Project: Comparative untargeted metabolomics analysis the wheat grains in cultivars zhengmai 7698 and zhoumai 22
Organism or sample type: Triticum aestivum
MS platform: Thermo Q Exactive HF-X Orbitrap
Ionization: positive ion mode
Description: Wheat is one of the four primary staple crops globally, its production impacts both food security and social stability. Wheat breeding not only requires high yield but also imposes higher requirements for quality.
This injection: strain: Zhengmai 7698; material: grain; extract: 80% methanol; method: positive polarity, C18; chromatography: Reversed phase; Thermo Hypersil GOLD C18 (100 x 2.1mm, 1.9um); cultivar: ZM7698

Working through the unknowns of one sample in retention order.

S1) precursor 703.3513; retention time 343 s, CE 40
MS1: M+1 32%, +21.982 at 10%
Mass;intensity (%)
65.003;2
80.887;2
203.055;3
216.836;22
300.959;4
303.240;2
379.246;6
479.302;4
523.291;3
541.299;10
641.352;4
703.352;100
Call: Mass differences fit C6H10O5 to 541.299, C6H12O6 to 523.291, C12H20O10 to 379.246. Peaks explained: 541.299 C26H46NaO10+, 379.246 C20H36NaO5+. Tentative composition C32H56NaO15+.

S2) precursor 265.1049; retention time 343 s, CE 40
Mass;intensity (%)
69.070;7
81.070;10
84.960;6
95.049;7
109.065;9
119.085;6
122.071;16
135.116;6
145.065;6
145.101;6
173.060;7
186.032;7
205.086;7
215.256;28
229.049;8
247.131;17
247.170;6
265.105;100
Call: Composition C12H18NaO5+; not identified further. Another ion of the same compound would help confirm this. The spectrum may be mixed.

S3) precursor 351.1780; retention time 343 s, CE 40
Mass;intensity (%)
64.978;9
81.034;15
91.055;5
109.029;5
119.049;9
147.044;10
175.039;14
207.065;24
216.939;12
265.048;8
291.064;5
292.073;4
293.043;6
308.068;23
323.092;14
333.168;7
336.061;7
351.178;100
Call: Low-mass fragments fit 109.029 C6H5O2+, 91.055 C7H7+, 81.034 C5H5O+. No formula scored well. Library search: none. The spectrum may be mixed.

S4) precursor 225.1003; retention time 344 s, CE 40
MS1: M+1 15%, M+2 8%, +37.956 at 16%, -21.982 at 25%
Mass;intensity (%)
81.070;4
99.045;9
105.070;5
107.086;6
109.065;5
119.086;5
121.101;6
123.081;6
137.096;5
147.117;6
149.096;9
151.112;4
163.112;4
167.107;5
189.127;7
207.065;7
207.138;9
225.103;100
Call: Low-mass fragments fit 123.081 C8H11O+, 121.101 C9H13+, 119.086 C9H11+, 109.065 C7H9O+, 107.086 C8H11+. No formula scored well. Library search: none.

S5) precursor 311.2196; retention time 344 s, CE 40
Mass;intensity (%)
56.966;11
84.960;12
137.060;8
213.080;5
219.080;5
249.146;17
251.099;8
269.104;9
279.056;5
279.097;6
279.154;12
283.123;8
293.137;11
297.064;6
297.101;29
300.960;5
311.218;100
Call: Tentative composition C16H32NaO4+. Possibly formed in the source. The spectrum may be mixed.

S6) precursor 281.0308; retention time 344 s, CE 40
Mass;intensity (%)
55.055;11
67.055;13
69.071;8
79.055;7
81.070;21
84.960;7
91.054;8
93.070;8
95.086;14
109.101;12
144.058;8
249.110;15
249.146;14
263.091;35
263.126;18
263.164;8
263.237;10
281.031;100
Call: Low-mass fragments fit 95.086 C7H11+, 93.070 C7H9+, 91.054 C7H7+, 67.055 C5H7+, 55.055 C4H7+. No formula scored well. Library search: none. The spectrum may be mixed.

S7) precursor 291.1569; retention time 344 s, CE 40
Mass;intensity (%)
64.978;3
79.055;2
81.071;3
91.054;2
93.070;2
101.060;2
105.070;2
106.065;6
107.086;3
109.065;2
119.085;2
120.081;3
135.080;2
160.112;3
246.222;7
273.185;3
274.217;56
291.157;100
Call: Tentative composition C15H24NaO4+. A better scan would help confirm this. The spectrum may be mixed.

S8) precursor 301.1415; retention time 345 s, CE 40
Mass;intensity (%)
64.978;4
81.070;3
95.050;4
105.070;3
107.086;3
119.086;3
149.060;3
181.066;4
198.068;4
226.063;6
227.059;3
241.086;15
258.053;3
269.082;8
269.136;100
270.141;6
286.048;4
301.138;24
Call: Tentative composition C16H22NaO4+. A better scan would help confirm this. The spectrum may be mixed.

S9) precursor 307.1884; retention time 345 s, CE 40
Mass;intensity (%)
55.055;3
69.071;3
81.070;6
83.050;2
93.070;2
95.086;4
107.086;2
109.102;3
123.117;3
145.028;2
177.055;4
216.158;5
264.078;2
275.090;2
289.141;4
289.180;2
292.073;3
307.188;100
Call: Low-mass fragments fit 123.117 C9H15+, 109.102 C8H13+, 95.086 C7H11+, 81.070 C6H9+, 69.071 C5H9+. No formula scored well. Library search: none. The spectrum may be mixed.

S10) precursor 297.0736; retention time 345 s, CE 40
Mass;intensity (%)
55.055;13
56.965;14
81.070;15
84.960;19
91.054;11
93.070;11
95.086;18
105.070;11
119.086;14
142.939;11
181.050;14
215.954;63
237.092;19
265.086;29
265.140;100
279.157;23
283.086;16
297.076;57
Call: Fragments: 95.086 C7H11+, 81.070 C6H9+. Tentative composition C15H14NaO5+. The spectrum may be mixed.

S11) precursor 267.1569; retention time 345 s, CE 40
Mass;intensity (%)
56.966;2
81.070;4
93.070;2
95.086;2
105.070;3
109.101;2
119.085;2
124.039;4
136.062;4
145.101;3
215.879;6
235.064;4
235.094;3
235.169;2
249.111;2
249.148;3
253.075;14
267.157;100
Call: Tentative composition C13H24NaO4+. This spectrum alone may not be enough to confirm it. The spectrum may be mixed.

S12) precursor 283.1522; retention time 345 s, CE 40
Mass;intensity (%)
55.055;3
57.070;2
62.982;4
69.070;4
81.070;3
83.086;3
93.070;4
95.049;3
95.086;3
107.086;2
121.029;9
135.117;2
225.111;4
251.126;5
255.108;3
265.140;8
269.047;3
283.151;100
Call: Mass differences fit CH4O to 251.126. Low-mass fragments fit 95.086 C7H11+, 93.070 C7H9+, 83.086 C6H11+, 69.070 C5H9+, 55.055 C4H7+. No formula scored well. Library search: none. The spectrum may be mixed.

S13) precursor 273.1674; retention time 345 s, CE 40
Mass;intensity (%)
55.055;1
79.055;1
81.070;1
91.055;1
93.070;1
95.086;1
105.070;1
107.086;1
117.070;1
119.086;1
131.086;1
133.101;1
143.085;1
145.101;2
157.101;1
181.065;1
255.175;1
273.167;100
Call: Tentative composition C18H23O2+. What was isolated is the M+2 isotope of that ion. The spectrum may be mixed.

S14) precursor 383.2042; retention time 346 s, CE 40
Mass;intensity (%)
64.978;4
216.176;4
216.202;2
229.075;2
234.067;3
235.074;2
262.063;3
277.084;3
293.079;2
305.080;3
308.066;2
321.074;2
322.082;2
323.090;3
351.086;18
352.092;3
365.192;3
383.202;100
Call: No formula scored well. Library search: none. The spectrum may be mixed.

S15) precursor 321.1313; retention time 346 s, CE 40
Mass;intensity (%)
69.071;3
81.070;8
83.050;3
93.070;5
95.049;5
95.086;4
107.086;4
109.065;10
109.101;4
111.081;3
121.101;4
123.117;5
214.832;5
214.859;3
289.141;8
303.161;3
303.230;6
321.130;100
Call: Fragments: 123.117 C9H15+, 109.065 C7H9O+, 95.049 C6H7O+, 81.070 C6H9+. Ion C15H22NaO6+, likely [M+Na]+ of C15H22O6; structure open. The spectrum may be mixed.

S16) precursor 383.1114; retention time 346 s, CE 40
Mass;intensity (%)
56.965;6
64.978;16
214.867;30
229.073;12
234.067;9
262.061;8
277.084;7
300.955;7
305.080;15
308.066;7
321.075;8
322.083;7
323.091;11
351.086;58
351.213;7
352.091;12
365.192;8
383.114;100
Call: Mass differences fit CH4O to 351.086. Tentative composition C21H19O7+. The spectrum may be mixed.

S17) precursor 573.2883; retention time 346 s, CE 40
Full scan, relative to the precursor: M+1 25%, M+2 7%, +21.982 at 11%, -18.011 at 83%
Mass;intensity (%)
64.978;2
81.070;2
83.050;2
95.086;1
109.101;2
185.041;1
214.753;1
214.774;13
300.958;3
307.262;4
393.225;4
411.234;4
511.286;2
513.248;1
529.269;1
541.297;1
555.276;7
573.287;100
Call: Mass differences fit C6H12O6 to 393.225. Peaks explained: 393.225 C20H34NaO6+, 307.262 C18H36NaO2+, 81.070 C6H9+. Tentative composition C26H46NaO12+.

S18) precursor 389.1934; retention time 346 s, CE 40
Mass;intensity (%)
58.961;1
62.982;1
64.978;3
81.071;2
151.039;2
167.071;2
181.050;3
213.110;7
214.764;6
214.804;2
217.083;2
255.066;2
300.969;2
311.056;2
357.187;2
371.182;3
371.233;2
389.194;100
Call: Low-mass fragments fit 167.071 C9H11O3+, 81.071 C6H9+. No formula scored well. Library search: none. The spectrum may be mixed.

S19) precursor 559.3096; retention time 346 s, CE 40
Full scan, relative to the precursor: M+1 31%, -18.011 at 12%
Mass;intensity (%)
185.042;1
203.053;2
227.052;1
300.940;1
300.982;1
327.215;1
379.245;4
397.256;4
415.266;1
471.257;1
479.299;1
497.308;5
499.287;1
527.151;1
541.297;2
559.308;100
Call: Mass differences fit C6H10O5 to 397.256. Assigned ions: 497.308 C25H46NaO8+, 397.256 C20H38NaO6+, 379.245 C20H36NaO5+, 203.053 C6H12NaO6+. Tentative composition C26H48NaO11+.

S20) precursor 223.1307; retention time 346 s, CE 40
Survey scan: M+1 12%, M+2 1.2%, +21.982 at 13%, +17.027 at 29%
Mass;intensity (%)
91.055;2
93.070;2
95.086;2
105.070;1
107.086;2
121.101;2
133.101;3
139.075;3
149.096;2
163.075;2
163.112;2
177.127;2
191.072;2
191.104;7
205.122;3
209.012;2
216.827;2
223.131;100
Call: Mass differences fit CH4O to 191.104. Assigned ions: 191.104 C10H16NaO2+, 139.075 C8H11O2+, 133.101 C10H13+, 93.070 C7H9+. Ion C11H20NaO3+, likely [M+Na]+ of C11H20O3; structure open.

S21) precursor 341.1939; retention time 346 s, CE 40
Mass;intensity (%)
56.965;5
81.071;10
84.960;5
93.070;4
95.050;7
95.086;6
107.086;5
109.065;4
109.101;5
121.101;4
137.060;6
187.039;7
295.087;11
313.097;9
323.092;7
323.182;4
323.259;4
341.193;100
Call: Tentative composition C16H30NaO6+. This spectrum alone may not be enough to confirm it. The spectrum may be mixed.

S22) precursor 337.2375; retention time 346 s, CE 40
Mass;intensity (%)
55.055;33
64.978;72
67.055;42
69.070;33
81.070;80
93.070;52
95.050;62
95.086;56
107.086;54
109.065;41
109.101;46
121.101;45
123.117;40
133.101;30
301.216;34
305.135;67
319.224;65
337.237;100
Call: Mass differences fit 2 H2O to 301.216. Peaks explained: 95.086 C7H11+, 95.050 C6H7O+, 81.070 C6H9+. Ion C20H33O4+, likely [M+H]+ of C20H32O4; structure open. The spectrum may be mixed.

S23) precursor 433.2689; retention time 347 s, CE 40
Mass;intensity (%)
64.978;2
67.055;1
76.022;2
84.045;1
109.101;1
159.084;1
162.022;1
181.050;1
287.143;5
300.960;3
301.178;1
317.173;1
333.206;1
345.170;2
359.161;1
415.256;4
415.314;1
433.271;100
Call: Tentative composition C22H38N2NaO5+. Another ion of the same compound would help confirm this. The spectrum may be mixed.

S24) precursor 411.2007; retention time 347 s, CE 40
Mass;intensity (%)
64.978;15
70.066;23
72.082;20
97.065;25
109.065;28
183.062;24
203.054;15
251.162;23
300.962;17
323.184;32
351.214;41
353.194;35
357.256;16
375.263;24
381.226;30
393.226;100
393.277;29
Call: Low-mass fragments fit 109.065 C7H9O+, 97.065 C6H9O+, 72.082 C4H10N+, 70.066 C4H8N+. No formula scored well. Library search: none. The spectrum may be mixed.

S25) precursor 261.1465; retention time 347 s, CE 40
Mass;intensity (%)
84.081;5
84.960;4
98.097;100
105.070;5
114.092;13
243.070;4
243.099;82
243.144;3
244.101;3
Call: Tentative composition C14H22NaO3+. Another ion of the same compound would help confirm this. The spectrum may be mixed.
